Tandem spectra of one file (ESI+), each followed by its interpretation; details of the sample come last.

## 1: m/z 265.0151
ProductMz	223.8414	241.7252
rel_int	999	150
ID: Reads as inorganic or metal-containing ion. A better scan would help confirm this. Estimated probability 0.78. It comes off at 9.7 min. Collision energy 35.

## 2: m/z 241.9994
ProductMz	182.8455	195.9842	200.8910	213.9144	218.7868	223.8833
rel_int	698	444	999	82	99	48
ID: Reads as inorganic or metal-containing ion. Estimated probability 0.65. It comes off at 9.8 min. Collision energy 35.

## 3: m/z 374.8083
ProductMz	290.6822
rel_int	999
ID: Reads as inorganic or metal-containing ion. Estimated probability 0.65. It comes off at 11.2 min. Collision energy 35.

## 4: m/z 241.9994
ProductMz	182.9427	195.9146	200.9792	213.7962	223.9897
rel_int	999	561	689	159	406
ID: Reads as inorganic or metal-containing ion. Estimated probability 0.65. It comes off at 10.3 min. Collision energy 35.

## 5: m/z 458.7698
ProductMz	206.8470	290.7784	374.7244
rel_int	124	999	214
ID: Reads as inorganic or metal-containing ion. Estimated probability 0.65. It comes off at 10.8 min. Collision energy 35.

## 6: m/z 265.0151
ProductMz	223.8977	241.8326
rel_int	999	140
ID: Reads as inorganic or metal-containing ion. Estimated probability 0.65. It comes off at 10.1 min. Collision energy 35.

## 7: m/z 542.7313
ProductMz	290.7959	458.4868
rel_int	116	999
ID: Reads as inorganic or metal-containing ion. A better scan would help confirm this. Estimated probability 0.78. It comes off at 11.2 min. Collision energy 35.

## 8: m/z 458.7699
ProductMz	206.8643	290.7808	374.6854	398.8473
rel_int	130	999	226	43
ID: Reads as inorganic or metal-containing ion. Estimated probability 0.80. It comes off at 11.2 min. Collision energy 35.

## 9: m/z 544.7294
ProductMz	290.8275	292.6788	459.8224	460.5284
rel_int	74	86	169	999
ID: Reads as inorganic or metal-containing ion. Estimated probability 0.65. It comes off at 11.4 min. Collision energy 35.

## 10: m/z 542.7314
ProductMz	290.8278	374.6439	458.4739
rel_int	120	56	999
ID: Reads as inorganic or metal-containing ion. A better scan would help confirm this. Estimated probability 0.78. It comes off at 10.8 min. Collision energy 35.

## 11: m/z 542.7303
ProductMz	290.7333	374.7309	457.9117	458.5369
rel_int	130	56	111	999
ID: Reads as inorganic or metal-containing ion. A better scan would help confirm this. Estimated probability 0.78. It comes off at 10.6 min. Collision energy 35.

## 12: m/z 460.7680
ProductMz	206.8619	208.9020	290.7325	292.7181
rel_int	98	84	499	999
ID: Reads as inorganic or metal-containing ion. Estimated probability 0.65. It comes off at 11.5 min. Collision energy 35.

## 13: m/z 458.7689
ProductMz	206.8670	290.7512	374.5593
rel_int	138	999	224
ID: Reads as inorganic or metal-containing ion. A better scan would help confirm this. Estimated probability 0.78. It comes off at 10.6 min. Collision energy 35.

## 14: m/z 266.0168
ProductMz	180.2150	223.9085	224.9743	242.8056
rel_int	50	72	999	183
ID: Reads as inorganic or metal-containing ion. Estimated probability 0.65. It comes off at 9.4 min. Collision energy 35.

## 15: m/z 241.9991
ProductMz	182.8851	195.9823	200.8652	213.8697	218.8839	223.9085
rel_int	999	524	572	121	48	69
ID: Reads as inorganic or metal-containing ion. Estimated probability 0.65. It comes off at 9.3 min. Collision energy 35.

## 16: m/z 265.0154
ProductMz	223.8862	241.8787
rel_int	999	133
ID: Reads as inorganic or metal-containing ion. A better scan would help confirm this. Estimated probability 0.78. It comes off at 9.7 min. Collision energy 35.

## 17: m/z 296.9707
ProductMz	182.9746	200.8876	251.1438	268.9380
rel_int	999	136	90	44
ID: Reads as inorganic or metal-containing ion. Estimated probability 0.65. It comes off at 10.0 min. Collision energy 35.

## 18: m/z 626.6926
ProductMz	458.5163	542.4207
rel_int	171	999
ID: Reads as inorganic or metal-containing ion. A better scan would help confirm this. Estimated probability 0.78. It comes off at 11.2 min. Collision energy 35.

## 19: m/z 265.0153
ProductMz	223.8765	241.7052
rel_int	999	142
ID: Reads as inorganic or metal-containing ion. A better scan would help confirm this. Estimated probability 0.78. It comes off at 9.7 min. Collision energy 35.

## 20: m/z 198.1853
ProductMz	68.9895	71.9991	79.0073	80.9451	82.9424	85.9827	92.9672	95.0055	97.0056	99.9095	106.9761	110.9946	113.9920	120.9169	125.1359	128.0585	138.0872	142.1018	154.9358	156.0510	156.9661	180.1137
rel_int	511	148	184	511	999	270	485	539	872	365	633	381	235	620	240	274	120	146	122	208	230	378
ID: Ion formula probably C12H24NO+. Much of the strong signal is not assigned to this ion. It comes off at 10.5 min. Collision energy 35.

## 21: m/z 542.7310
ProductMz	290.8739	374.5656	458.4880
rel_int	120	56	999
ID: Reads as inorganic or metal-containing ion. A better scan would help confirm this. Estimated probability 0.78. It comes off at 10.7 min. Collision energy 35.

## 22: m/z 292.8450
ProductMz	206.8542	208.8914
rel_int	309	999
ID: Reads as inorganic or metal-containing ion. Estimated probability 0.65. It comes off at 11.5 min. Collision energy 35.

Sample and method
Listed for the study as a whole: Petroselinum crispum, blank sample
Mass spectrometer: LTQ-FT (Thermo Fisher Scientific)
Run details: cultivar: Paramount; organism: Petroselinum crispum; tissue: shoot; treatment: greenhouse grown, 15N labeled
Data set: LC-MS analysis of parsley
